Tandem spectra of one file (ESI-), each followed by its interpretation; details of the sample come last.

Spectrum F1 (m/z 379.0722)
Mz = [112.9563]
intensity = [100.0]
Likely inorganic or metal-containing ion.

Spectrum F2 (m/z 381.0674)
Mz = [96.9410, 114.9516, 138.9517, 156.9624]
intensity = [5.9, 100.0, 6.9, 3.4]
Likely inorganic or metal-containing ion.

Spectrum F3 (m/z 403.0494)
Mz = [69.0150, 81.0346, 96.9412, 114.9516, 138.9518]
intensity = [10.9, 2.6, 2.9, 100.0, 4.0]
Likely inorganic or metal-containing ion.

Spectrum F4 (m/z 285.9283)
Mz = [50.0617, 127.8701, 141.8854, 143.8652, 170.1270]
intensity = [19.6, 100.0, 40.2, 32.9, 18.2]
Likely inorganic or metal-containing ion.

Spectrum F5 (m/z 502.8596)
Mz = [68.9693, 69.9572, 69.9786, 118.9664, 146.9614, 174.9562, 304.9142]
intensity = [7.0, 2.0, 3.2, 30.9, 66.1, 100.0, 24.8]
Likely inorganic or metal-containing ion.

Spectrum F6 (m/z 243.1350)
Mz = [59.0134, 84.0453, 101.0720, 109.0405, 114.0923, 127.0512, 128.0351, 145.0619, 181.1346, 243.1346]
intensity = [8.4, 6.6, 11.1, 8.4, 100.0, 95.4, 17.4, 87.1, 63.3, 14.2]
Main product ions: 127.0512 C5H7N2O2-, 114.0923 C6H12NO-. Tentatively isocaproylglutamine, CC(C)CCC(=O)NC(CCC(N)=O)C(=O)O or a related isomer (C11H20N2O4, [M-H]-). Class: Carboxylic acids and derivatives.
Possible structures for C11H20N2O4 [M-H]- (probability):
  hexanoylglutamine, CCCCCC(=O)NC(CCC(N)=O)C(=O)O 0.30
  isocaproylglutamine, CC(C)CCC(=O)NC(CCC(N)=O)C(=O)O 0.27
  none of these 0.43

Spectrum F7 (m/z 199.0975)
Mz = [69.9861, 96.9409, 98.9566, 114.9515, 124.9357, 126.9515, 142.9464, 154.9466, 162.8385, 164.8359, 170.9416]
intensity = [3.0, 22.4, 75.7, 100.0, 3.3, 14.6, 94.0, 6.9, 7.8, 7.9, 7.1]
Best ion formula, uncertain: C10H15O4-. Much of the strong signal is not assigned to this ion.

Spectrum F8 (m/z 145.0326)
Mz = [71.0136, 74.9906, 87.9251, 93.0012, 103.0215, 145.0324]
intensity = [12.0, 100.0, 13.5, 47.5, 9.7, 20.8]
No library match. Candidate ion formulas, none certain: C6H9O2S- (score 0.40, explains 75%).

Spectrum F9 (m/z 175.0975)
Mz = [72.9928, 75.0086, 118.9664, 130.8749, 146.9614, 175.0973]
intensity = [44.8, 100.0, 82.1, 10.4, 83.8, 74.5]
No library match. Formula: undetermined.

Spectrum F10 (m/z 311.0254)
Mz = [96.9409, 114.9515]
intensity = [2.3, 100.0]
Likely inorganic or metal-containing ion.

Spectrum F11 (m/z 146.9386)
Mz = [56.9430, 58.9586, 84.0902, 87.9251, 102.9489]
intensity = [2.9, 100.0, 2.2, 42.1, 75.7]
Likely inorganic or metal-containing ion.

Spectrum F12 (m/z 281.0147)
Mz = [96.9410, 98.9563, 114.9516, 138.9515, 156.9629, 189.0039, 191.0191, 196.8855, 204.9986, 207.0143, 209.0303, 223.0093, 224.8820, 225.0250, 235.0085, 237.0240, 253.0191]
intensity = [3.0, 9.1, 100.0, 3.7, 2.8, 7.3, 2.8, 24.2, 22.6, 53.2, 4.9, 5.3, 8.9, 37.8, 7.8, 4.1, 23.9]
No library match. Formula: undetermined. Mass differences fit CO to 253.0191, C2H2O3 to 207.0143.

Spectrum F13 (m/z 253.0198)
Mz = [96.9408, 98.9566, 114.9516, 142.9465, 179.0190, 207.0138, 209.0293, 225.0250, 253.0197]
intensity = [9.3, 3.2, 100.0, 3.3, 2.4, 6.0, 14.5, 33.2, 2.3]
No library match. Formula: undetermined. Mass differences fit CO to 225.0250, CO2 to 209.0293.

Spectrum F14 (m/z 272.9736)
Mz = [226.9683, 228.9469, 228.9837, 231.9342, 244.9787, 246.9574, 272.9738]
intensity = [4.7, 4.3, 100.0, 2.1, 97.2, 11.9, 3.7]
Likely inorganic or metal-containing ion.

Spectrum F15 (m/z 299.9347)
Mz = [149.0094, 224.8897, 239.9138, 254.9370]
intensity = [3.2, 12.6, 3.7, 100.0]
Likely inorganic or metal-containing ion.

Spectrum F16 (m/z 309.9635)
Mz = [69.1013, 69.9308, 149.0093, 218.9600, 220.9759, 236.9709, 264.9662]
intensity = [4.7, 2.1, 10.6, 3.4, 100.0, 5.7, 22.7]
Likely inorganic or metal-containing ion.

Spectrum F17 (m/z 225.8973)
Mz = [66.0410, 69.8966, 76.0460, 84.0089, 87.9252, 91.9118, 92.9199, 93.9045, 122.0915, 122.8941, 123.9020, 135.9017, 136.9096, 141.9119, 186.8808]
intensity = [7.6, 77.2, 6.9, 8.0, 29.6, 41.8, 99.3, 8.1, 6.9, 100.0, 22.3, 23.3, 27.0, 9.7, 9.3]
Likely inorganic or metal-containing ion.

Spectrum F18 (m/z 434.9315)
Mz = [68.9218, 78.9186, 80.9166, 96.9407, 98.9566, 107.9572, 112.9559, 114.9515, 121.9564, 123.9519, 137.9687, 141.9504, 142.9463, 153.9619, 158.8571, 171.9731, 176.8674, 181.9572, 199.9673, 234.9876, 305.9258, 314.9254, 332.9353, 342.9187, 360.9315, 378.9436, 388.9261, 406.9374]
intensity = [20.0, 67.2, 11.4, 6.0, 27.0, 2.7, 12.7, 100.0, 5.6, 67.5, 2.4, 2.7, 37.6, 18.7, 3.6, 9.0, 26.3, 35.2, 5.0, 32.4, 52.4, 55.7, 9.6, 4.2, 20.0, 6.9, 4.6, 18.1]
Likely inorganic or metal-containing ion.

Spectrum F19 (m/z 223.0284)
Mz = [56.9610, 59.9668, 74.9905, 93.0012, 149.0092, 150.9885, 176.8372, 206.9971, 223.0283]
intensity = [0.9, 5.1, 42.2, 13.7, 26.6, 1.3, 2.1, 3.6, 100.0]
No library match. Candidate ion formulas, none certain: C7H11O6S- (score 0.77, explains 66%). Top candidate: [M-H]- of C7H12O6S. If C7H11O6S-: assigned ions: 149.0092 C4H5O6-, 93.0012 C2H5O2S-, 74.9905 C2H3OS-.
